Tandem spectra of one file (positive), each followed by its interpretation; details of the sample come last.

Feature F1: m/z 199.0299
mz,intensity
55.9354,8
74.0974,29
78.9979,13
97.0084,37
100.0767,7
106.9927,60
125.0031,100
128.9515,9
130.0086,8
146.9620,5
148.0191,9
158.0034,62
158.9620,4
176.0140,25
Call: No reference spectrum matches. Formula: undetermined. Retention time: 7.7 min.

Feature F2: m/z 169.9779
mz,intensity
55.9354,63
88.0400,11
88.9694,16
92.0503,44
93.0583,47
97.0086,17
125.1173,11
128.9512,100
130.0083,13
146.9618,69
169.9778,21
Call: Likely inorganic or metal-containing ion. Retention time: 7.7 min.

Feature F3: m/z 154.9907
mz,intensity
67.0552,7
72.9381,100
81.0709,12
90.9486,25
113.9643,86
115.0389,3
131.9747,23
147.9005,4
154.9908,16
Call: Likely inorganic or metal-containing ion. Retention time: 7.8 min.

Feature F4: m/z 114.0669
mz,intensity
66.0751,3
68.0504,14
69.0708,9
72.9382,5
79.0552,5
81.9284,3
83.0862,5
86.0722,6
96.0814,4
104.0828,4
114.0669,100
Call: Ion formula C4H8N3O+; adduct and structure open. Retention time: 7.6 min.

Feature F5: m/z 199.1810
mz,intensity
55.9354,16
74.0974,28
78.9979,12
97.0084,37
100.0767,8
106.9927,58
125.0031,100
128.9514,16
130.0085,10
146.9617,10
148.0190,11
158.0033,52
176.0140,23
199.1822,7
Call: Tentative composition C11H23N2O+. Much of the strong signal is not assigned to this ion. Retention time: 7.6 min.

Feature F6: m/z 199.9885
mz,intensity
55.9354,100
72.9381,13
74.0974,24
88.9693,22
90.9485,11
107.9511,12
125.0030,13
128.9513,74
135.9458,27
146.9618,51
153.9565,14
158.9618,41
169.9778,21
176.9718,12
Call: Likely inorganic or metal-containing ion. Retention time: 7.6 min.

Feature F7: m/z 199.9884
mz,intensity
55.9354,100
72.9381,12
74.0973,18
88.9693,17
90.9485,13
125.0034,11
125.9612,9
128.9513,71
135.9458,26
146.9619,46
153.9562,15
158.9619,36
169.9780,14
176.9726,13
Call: Likely inorganic or metal-containing ion. Retention time: 7.8 min.

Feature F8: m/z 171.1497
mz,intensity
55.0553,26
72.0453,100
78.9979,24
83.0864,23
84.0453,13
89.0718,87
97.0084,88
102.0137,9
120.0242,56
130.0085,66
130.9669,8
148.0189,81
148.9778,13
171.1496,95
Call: C9H19N2O+; most likely C9H18N2O as [M+H]+. No structure assigned. Retention time: 7.6 min.

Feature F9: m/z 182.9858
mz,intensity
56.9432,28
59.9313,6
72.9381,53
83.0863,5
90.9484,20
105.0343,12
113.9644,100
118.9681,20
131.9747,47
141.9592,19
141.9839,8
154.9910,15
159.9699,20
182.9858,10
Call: Likely inorganic or metal-containing ion. Retention time: 7.7 min.

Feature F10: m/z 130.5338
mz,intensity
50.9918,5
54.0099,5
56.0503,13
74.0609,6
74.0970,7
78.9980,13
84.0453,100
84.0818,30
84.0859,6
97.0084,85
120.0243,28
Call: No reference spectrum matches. Formula: undetermined. Retention time: 7.6 min.

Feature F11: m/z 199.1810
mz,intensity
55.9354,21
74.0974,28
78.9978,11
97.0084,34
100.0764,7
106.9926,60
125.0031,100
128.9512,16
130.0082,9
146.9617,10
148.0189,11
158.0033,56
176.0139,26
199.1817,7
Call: Tentative composition C11H23N2O+. Much of the strong signal is not assigned to this ion. Retention time: 7.8 min.

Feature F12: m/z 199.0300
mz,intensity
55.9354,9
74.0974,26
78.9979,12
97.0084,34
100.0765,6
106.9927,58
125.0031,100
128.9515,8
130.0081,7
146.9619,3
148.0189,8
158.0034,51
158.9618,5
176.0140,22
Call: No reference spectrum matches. Formula: undetermined. Retention time: 7.6 min.

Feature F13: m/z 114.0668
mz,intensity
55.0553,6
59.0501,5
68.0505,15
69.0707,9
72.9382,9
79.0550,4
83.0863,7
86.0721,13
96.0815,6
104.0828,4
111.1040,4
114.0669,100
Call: Ion formula C4H8N3O+; adduct and structure open. Retention time: 7.8 min.

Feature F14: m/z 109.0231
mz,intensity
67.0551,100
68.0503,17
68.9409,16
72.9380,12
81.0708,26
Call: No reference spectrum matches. Formula: undetermined. Retention time: 7.7 min.

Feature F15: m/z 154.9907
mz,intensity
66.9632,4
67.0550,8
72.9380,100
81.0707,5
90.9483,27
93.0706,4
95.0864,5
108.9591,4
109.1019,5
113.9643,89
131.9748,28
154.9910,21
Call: Likely inorganic or metal-containing ion. Retention time: 7.6 min.

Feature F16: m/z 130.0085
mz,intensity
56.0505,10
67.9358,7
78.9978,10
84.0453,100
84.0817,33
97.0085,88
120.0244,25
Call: Likely aluminium adduct ion: AlC3H5NO3+. Retention time: 7.7 min.

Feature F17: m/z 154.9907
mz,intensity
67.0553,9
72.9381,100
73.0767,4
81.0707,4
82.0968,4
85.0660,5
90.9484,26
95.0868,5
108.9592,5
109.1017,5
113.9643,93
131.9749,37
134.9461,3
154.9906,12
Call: Likely inorganic or metal-containing ion. Retention time: 7.7 min.

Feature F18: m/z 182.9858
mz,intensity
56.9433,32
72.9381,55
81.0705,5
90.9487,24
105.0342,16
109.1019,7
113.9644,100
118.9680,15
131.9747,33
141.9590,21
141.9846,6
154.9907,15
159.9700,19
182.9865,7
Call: Likely inorganic or metal-containing ion. Retention time: 7.8 min.

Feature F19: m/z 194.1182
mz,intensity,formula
58.0662,42,C3H8N+
107.0500,11,C7H7O+ (C4H9NO lost)
108.9619,9,
109.9595,9,
135.0446,63,C8H7O2+ (C3H9N lost)
141.9715,6,
144.0030,4,
149.0615,6,C9H9O2+ (C2H7N lost)
170.9734,9,
194.1181,100,C11H16NO2+ precursor
Call: Tentatively (4-carboxyphenyl)methyl-trimethylazanium, C[N+](C)(C)Cc1ccc(C(=O)O)cc1 (C11H16NO2, [M]+). Retention time: 7.8 min.
Possible structures for C11H16NO2 [M]+ (probability): 55% (4-carboxyphenyl)methyl-trimethylazanium, C[N+](C)(C)Cc1ccc(C(=O)O)cc1 | 6% (3-carboxyphenyl)methyl-trimethylazanium, C[N+](C)(C)Cc1cccc(C(=O)O)c1 | 39% not listed

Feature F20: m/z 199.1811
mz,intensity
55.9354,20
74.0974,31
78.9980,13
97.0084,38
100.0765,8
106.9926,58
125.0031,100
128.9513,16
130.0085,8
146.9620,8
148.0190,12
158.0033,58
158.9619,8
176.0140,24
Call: Tentative composition C11H23N2O+. Much of the strong signal is not assigned to this ion. Retention time: 7.7 min.

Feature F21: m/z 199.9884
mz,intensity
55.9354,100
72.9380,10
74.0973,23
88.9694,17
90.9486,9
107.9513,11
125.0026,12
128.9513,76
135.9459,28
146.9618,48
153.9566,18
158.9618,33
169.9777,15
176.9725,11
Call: Likely inorganic or metal-containing ion. Retention time: 7.7 min.

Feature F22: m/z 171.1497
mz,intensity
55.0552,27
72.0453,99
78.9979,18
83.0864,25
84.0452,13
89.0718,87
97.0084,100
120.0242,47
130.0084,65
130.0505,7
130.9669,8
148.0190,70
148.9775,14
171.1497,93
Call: C9H19N2O+; most likely C9H18N2O as [M+H]+. No structure assigned. Retention time: 7.7 min.

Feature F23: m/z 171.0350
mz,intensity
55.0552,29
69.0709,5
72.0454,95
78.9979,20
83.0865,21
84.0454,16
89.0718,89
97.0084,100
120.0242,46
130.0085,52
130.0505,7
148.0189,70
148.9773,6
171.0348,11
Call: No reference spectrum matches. Formula: undetermined. Retention time: 7.6 min.

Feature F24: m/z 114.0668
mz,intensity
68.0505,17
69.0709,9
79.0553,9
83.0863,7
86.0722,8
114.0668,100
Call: Tentative composition C4H8N3O+. Retention time: 7.7 min.

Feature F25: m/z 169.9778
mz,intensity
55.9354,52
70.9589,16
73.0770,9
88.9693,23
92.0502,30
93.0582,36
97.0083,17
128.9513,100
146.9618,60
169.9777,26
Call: Likely inorganic or metal-containing ion. Retention time: 7.6 min.

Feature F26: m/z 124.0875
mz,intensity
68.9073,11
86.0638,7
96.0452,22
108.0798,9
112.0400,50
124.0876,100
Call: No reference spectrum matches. Formula: undetermined. Retention time: 7.8 min.

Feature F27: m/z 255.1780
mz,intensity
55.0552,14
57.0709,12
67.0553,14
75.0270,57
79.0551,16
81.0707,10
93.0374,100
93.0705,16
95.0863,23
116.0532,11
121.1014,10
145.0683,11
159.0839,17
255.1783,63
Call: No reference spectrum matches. Formula candidates: C15H27OS+ (79% of fragment height). Retention time: 7.8 min.

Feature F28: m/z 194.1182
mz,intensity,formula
58.0661,44,C3H8N+
61.9823,4,
107.0501,9,C7H7O+ (C4H9NO lost)
108.9622,5,
109.9599,9,
135.0445,91,C8H7O2+ (C3H9N lost)
141.9707,8,
155.0417,4,
170.9741,9,
194.1182,100,C11H16NO2+ precursor
Call: Tentatively (4-carboxyphenyl)methyl-trimethylazanium, C[N+](C)(C)Cc1ccc(C(=O)O)cc1 (C11H16NO2, [M]+). Retention time: 7.6 min.
Possible structures for C11H16NO2 [M]+ (probability): 56% (4-carboxyphenyl)methyl-trimethylazanium, C[N+](C)(C)Cc1ccc(C(=O)O)cc1 | 6% (3-carboxyphenyl)methyl-trimethylazanium, C[N+](C)(C)Cc1cccc(C(=O)O)c1 | 38% not listed

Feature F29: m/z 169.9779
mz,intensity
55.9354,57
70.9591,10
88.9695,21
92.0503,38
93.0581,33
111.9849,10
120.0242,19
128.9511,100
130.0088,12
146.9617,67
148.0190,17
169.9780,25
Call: Likely inorganic or metal-containing ion. Retention time: 7.8 min.

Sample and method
Organism: Mus musculus domesticus
Acquired on: Q Exactive
Material: serum
Study: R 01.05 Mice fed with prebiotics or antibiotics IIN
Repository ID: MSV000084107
